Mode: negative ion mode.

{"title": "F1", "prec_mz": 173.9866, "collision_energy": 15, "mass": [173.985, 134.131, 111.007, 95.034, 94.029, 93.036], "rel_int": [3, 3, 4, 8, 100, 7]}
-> Ion C5H4NO4S-, likely [M-H]- of C5H5NO4S; structure open. RT 0.9 min.
Fragment ions: 94.029 C5H4NO- | 173.985 precursor

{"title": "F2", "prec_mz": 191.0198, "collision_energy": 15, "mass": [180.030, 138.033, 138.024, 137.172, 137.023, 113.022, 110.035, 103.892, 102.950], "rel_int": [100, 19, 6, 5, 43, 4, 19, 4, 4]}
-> Ion formula C6H7O7-; adduct and structure open. A better scan would help confirm this. Some main peaks are unassigned, so the spectrum may be mixed. RT 1.6 min.

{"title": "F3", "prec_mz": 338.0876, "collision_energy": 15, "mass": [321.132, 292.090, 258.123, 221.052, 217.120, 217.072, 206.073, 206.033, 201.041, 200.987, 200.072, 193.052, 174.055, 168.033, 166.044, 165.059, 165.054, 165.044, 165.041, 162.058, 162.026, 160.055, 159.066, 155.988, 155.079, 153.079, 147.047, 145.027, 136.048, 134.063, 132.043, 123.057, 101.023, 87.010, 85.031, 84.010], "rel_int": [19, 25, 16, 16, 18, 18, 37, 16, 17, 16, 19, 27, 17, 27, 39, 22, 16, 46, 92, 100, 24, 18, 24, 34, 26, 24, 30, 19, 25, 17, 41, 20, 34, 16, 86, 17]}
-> Ion formula probably C15H16NO8-. A better scan would help confirm this. Some main peaks are unassigned, so the spectrum may be mixed. RT 1.9 min.

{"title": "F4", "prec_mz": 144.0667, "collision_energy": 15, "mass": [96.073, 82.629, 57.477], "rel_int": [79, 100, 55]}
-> Ion formula C6H10NO3-; adduct and structure open. A better scan would help confirm this. Some main peaks are unassigned, so the spectrum may be mixed. RT 1.5 min.

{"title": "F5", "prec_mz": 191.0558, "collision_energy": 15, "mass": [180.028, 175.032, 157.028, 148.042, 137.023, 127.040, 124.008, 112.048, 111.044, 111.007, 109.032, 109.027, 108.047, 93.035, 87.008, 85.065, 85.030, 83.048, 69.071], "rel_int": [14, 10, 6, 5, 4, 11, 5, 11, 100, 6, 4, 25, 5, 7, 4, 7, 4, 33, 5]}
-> Ion C7H11O6-, likely [M-H]- of C7H12O6; structure open. RT 1.8 min.
Fragment ions: 69.071 C5H9- | 85.030 C4H5O2- | 85.065 C5H9O- | 87.008 C3H3O3- | 93.035 C6H5O- | 111.044 C6H7O2- | 127.040 C6H7O3-
Structure candidates for C7H12O6 [M-H]-, most likely first: 0.09 Quinic acid, O=C(O)C1(O)CC(O)C(O)C(O)C1 | 0.04 2-hydroxy-2-(2-hydroxypropyl)butanedioic acid, CC(O)CC(O)(CC(=O)O)C(=O)O (in silico) | 0.87 other

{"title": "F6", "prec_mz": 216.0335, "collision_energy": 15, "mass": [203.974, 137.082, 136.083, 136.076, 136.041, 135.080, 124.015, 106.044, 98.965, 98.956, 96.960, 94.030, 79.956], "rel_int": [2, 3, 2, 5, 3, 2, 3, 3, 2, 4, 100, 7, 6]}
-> Ion formula probably C8H10NO4S-. RT 0.9 min.
Fragment ions: 94.030 C5H4NO- | 96.960 HO4S- | 136.076 C8H10NO-

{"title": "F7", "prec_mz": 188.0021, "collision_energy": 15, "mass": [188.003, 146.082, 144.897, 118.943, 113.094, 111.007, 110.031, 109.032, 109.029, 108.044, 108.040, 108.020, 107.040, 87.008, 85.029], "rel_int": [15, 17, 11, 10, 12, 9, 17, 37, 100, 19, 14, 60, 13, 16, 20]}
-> Ion formula C6H6NO4S-; adduct and structure open. A better scan would help confirm this. RT 1.4 min.

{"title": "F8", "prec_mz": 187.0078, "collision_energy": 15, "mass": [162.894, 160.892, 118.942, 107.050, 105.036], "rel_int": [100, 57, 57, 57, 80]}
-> Ion formula C7H7O4S-; adduct and structure open. A better scan would help confirm this. Some main peaks are unassigned, so the spectrum may be mixed. RT 0.4 min.

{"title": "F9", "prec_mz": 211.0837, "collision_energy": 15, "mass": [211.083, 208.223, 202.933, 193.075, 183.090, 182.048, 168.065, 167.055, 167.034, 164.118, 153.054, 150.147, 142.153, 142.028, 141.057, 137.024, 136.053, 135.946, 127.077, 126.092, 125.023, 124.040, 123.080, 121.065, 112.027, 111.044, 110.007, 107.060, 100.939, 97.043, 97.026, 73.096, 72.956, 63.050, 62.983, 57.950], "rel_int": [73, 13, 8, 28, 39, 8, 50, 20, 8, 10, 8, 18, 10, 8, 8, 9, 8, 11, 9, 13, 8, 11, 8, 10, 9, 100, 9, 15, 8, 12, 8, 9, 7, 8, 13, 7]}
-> Precursor loses CO to 183.090. Formula candidates: C8H11N4O3- (55% of fragment height). The first would be C8H12N4O3 as [M-H]-. Assuming C8H11N4O3-: fragment formulas: 183.090 C7H11N4O2-, 124.040 C6H6NO2-, 107.060 C6H7N2-. RT 1.9 min.

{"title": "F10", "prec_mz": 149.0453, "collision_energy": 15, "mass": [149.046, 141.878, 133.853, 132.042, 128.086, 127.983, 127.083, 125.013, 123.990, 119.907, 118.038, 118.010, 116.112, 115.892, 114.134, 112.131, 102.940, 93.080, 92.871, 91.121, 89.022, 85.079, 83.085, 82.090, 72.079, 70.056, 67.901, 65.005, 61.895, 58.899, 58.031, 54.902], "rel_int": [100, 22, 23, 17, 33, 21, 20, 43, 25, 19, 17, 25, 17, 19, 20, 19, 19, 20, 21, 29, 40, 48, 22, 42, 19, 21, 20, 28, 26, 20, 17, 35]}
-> Ion formula probably C5H9O5-. Some main peaks are unassigned, so the spectrum may be mixed. RT 0.8 min.

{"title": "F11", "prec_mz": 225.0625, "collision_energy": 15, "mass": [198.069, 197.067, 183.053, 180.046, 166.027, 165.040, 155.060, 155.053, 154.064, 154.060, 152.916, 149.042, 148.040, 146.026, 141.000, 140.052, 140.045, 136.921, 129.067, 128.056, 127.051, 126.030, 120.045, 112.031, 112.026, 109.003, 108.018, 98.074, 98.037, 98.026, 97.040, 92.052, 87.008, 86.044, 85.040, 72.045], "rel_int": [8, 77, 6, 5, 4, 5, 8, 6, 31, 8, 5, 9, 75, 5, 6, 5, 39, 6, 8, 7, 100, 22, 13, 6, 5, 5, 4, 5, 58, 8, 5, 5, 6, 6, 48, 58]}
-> [M-H]- of C8H10N4O4; a weak lead is 5-Acetylamino-6-formylamino-3-methyluracil, CC(=O)Nc1c(NC=O)[nH]c(=O)n(C)c1=O or something close to it. Likely class: Organonitrogen compounds. RT 1.2 min.
Fragment ions: 72.045 C3H6NO- | 85.040 C3H5N2O- | 92.052 C6H6N- | 97.040 C4H5N2O- | 98.026 C4H4NO2- | 98.037 C3H4N3O- | 120.045 C7H6NO- | 126.030 C4H4N3O2- | 127.051 C5H7N2O2- | 129.067 C5H9N2O2- | 140.045 C5H6N3O2- | 154.064 C6H8N3O2- | 183.053 C6H7N4O3- | 197.067 C7H9N4O3-
Structure candidates for C8H10N4O4 [M-H]-, most likely first: 0.38 5-Acetylamino-6-formylamino-3-methyluracil, CC(=O)Nc1c(NC=O)[nH]c(=O)n(C)c1=O | 0.62 other

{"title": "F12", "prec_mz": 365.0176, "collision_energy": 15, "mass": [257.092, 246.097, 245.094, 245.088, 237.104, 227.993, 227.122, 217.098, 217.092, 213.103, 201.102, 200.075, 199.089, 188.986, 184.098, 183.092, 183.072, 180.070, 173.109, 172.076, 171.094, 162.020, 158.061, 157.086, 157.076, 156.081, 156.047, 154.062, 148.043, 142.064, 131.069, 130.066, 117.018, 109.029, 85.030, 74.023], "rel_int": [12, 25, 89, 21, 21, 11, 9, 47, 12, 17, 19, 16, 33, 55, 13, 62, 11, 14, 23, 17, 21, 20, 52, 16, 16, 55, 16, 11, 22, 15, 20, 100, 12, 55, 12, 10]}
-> Ion formula C12H13O11S-; adduct and structure open. A better scan would help confirm this. Some main peaks are unassigned, so the spectrum may be mixed. RT 1.8 min.

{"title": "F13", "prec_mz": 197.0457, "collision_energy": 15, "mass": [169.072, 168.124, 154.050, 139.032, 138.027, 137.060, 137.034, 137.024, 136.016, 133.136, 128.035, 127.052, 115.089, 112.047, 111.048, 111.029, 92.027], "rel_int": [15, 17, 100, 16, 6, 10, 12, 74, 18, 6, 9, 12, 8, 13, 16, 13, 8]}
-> Ion formula C9H9O5-; adduct and structure open. The spectrum may be mixed. RT 1.6 min.

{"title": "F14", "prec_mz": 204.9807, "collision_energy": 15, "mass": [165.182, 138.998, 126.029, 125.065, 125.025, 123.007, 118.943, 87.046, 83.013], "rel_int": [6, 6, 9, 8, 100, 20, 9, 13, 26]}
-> Ion C6H5O6S-, likely [M-H]- of C6H6O6S; structure open. Likely class: Organic sulfuric acids and derivatives. A better scan would help confirm this. RT 1.2 min.
Fragment ions: 83.013 C4H3O2- | 125.025 C6H5O3-

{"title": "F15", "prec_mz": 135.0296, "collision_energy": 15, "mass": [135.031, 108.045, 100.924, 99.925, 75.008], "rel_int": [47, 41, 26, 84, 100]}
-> Ion formula C4H7O5-; adduct and structure open. Some main peaks are unassigned, so the spectrum may be mixed. RT 0.8 min.

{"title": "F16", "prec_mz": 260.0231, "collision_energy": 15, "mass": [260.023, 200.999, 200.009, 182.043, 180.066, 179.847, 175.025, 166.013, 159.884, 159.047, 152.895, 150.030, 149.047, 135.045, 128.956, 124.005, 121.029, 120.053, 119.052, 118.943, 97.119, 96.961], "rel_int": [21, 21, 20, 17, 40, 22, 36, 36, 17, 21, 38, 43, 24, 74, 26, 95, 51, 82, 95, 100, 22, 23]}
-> Ion formula probably C9H10NO6S-. A better scan would help confirm this. Some main peaks are unassigned, so the spectrum may be mixed. RT 0.9 min.

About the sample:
Instrument: Waters SYNAPT G2-S
